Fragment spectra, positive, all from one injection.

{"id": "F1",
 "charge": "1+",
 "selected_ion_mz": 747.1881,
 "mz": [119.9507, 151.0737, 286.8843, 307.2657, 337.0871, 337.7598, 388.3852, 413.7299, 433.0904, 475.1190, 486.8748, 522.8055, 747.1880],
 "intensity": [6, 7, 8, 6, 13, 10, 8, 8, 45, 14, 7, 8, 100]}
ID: Best ion formula, uncertain: C36H36NaO16+. Retention time: 3.8 min.

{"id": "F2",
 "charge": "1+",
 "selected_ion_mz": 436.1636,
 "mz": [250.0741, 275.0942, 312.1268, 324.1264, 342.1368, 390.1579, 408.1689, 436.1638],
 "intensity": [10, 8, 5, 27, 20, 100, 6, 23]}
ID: Neutral losses: CH2O2 to 390.1579. Formula candidates: C21H27ClN3O5+ 0.25. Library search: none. Retention time: 4.5 min.

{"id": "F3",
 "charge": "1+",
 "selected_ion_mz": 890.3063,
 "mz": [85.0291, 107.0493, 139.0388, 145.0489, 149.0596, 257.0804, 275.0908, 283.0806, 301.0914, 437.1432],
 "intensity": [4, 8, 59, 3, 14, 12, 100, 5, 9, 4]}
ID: [2M+NH4]+ of C21H24O10; probably OCC1OC(Oc2cc(O)c3c(c2)OC(c2ccc(O)cc2)C(O)C3)C(O)C(O)C1O or a near isomer. This ion alone may not settle the call. Estimated probability 0.84. Retention time: 3.7 min.
Peak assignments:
  301.0914 = C13H17O8+
  283.0806 = C13H15O7+
  275.0908 = C15H15O5+
  257.0804 = C15H13O4+
  149.0596 = C9H9O2+
  139.0388 = C7H7O3+
  107.0493 = C7H7O+
  85.0291 = C4H5O2+

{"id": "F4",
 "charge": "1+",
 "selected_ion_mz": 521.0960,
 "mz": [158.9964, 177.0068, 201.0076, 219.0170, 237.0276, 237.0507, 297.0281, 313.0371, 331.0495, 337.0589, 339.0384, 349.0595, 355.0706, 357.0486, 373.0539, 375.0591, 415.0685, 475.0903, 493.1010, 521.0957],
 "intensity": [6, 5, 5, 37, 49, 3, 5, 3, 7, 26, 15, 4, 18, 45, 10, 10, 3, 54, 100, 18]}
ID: Neutral losses: CO to 493.1010, CH2O2 to 475.0903. Formula candidates: C23H22ClN2O10+ 0.11. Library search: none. Retention time: 3.7 min.

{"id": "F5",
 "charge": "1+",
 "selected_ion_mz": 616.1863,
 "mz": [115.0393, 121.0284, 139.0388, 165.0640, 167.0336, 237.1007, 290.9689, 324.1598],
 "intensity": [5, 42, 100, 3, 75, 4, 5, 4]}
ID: Best ion formula, uncertain: C26H34NO16+. Estimated probability 0.71. Retention time: 4.1 min.
Peak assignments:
  167.0336 = C8H7O4+
  139.0388 = C7H7O3+
  121.0284 = C7H5O2+
  115.0393 = C5H7O3+

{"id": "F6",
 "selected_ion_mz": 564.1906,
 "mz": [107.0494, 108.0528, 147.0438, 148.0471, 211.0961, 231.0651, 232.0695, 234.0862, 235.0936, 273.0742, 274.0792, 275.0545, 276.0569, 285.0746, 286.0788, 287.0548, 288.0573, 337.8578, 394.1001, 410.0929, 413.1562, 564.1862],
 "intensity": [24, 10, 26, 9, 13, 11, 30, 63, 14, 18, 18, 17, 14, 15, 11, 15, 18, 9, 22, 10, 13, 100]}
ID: Fragments with one fitting formula: 107.0494 C7H7O+. No confident formula. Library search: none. Retention time: 4.2 min.

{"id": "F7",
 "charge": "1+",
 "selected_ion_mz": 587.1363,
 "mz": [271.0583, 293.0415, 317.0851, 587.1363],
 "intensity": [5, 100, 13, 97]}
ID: [M+Na]+ of C26H28O14; a weak lead is Apiin, O=c1cc(-c2ccc(O)cc2)oc2cc(OC3OC(CO)C(O)C(O)C3OC3OCC(O)(CO)C3O)cc(O)c12 or something close to it. Estimated probability 0.64. Retention time: 3.6 min.
Structure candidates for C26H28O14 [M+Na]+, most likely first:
  Apiin, O=c1cc(-c2ccc(O)cc2)oc2cc(OC3OC(CO)C(O)C(O)C3OC3OCC(O)(CO)C3O)cc(O)c12, p=64%
  none of these, p=36%
Peak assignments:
  587.1363 = C26H28NaO14+ precursor
  317.0851 = C11H18NaO9+
  293.0415 = C15H10NaO5+
  271.0583 = C13H12NaO5+

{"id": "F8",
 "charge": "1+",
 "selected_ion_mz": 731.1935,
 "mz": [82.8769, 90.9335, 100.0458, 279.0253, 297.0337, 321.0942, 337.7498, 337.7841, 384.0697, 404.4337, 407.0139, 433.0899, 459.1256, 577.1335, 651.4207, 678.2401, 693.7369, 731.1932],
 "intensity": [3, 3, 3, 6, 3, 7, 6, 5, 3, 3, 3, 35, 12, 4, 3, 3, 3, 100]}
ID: Likely formula C36H36O15 ([M+Na]+, ion C36H36NaO15+). Likely class: Flavonoids. Estimated probability 0.75. Retention time: 3.9 min.
Structure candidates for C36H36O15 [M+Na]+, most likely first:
  OCC1OC(OC2Cc3c(O)cc(O)c(C4c5c(O)cc(O)cc5OC(c5ccc(O)cc5)C4O)c3OC2c2ccc(O)cc2)C(O)C(O)C1O (in silico), p=13%
  none of these, p=87%
Peak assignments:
  731.1932 = C36H36NaO15+ precursor
  459.1256 = C21H24NaO10+
  433.0899 = C22H18NaO8+
  321.0942 = C14H18NaO7+
  279.0253 = C14H8NaO5+

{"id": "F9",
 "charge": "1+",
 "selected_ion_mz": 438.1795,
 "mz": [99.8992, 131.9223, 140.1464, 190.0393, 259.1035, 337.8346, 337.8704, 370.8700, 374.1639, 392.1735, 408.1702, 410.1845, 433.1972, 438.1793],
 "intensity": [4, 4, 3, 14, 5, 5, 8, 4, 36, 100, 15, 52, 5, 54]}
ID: Neutral losses: CO to 410.1845, CH2O to 408.1702, CH2O2 to 392.1735, CH2O2 + H2O to 374.1639. Formula candidates: C21H29ClN3O5+ 0.13. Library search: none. Retention time: 4.4 min.

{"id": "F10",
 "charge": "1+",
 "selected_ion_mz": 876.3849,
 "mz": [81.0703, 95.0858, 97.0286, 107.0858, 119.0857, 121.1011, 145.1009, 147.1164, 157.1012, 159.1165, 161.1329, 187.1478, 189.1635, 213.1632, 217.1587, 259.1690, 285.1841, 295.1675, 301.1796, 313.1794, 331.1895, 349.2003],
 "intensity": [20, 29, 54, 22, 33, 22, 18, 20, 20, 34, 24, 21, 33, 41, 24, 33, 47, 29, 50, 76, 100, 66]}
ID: Fragments with one fitting formula: 161.1329 C12H17+, 159.1165 C12H15+, 157.1012 C12H13+, 147.1164 C11H15+, 145.1009 C11H13+, 121.1011 C9H13+, 119.0857 C9H11+, 107.0858 C8H11+, 97.0286 C5H5O2+, 95.0858 C7H11+, 81.0703 C6H9+. No confident formula. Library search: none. Retention time: 5.1 min.

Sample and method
Species: Malvaviscus arboreus
MS platform: Orbitrap Fusion
Study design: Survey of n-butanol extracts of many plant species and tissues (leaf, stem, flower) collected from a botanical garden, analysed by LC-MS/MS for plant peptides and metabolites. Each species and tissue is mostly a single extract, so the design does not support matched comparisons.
Setting: botanical garden, adult live plants
Material: flower
Project: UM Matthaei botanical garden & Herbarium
Tags: Plant peptides
MassIVE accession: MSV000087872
